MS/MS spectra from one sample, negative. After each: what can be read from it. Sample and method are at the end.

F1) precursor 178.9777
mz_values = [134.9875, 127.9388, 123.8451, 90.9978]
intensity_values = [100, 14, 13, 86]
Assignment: Likely inorganic or metal-containing ion. Eluted at 280 s. CE 35.

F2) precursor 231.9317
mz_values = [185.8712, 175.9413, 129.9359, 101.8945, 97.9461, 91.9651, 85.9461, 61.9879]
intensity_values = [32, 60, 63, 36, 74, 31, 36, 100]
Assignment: Likely inorganic or metal-containing ion. Eluted at 280 s. CE 35.

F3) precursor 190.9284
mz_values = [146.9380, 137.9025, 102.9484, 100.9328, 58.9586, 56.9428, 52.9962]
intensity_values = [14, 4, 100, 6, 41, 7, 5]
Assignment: Likely inorganic or metal-containing ion. Eluted at 280 s. CE 35.

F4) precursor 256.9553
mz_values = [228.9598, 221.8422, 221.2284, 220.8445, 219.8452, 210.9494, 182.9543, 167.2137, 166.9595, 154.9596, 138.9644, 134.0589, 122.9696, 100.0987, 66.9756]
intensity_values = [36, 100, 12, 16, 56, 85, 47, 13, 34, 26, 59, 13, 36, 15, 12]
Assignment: Likely inorganic or metal-containing ion. Eluted at 280 s. CE 35.

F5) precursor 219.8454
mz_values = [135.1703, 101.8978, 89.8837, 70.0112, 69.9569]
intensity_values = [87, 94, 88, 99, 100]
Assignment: Likely inorganic or metal-containing ion. Eluted at 280 s. CE 35.

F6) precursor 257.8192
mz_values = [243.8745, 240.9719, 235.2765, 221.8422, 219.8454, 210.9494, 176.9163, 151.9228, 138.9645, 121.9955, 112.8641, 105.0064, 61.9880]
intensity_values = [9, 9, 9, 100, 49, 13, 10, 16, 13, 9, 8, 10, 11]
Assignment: Likely inorganic or metal-containing ion. Eluted at 281 s. CE 35.

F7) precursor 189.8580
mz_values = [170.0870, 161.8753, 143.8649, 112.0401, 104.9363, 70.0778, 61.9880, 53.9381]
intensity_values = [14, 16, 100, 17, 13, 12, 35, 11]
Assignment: Likely inorganic or metal-containing ion. A better scan would help confirm this. Eluted at 281 s. CE 35.

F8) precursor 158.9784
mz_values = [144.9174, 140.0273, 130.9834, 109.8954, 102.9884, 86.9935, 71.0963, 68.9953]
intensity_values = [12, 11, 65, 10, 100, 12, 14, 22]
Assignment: Likely magnesium adduct ion: MgC3H3O6-. A better scan would help confirm this. Eluted at 282 s. CE 35.

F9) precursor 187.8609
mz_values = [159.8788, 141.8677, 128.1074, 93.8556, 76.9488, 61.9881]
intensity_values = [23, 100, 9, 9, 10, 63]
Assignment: Likely inorganic or metal-containing ion. A better scan would help confirm this. Eluted at 282 s. CE 35.

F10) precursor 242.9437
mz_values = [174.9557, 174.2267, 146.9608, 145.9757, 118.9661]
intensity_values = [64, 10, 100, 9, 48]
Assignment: Likely inorganic or metal-containing ion. A better scan would help confirm this. Eluted at 282 s. CE 35.

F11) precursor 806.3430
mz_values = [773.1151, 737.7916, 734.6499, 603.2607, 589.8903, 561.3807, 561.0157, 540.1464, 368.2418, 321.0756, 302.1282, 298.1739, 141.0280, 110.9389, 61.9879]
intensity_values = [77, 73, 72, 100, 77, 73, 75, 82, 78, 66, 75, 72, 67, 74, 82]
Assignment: The ion is C32H52N7O17-. A better scan would help confirm this. Eluted at 282 s. CE 35.
Annotated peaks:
  302.1282 = C17H14N6-•
  321.0756 = C19H13O5-
  368.2418 = C16H30N7O3-
  540.1464 = C22H26N3O13-

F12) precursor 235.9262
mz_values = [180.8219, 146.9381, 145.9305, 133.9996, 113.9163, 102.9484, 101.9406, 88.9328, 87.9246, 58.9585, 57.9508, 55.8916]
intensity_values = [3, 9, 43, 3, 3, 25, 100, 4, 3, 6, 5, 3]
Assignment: Likely inorganic or metal-containing ion. Eluted at 283 s. CE 35.

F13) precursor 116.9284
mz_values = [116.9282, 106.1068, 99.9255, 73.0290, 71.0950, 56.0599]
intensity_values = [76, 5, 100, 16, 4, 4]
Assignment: Likely inorganic or metal-containing ion. A better scan would help confirm this. Eluted at 283 s. CE 35.

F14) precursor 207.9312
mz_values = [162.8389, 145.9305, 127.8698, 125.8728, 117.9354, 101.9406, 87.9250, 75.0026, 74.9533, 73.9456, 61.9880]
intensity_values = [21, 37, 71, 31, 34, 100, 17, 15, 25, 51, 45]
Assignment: Likely inorganic or metal-containing ion. Eluted at 283 s. CE 35.

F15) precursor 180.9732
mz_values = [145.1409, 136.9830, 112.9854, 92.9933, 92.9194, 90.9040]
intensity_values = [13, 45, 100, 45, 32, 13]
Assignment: [M-H+HCOONa]- of C2HF3O2, probably Trifluoroacetic acid, O=C(O)C(F)(F)F. Another ion of the same compound would help confirm this. Eluted at 284 s. CE 35.
Annotated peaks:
  112.9854 = C2F3O2-
  136.9830 = C2HF3NaO2-

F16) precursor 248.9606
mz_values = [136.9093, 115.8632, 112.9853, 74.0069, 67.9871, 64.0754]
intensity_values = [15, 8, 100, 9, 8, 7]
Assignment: Likely inorganic or metal-containing ion. Eluted at 284 s. CE 35.

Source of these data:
Organism: Vibrio cholerae
MS platform: Thermo Fusion Orbitrap
Study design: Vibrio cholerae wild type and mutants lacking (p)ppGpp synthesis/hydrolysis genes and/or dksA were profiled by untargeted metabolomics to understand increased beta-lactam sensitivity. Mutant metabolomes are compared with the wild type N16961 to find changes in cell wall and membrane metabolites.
Strain: N16961 background
Method: rp neg
Material: bacterial cells
This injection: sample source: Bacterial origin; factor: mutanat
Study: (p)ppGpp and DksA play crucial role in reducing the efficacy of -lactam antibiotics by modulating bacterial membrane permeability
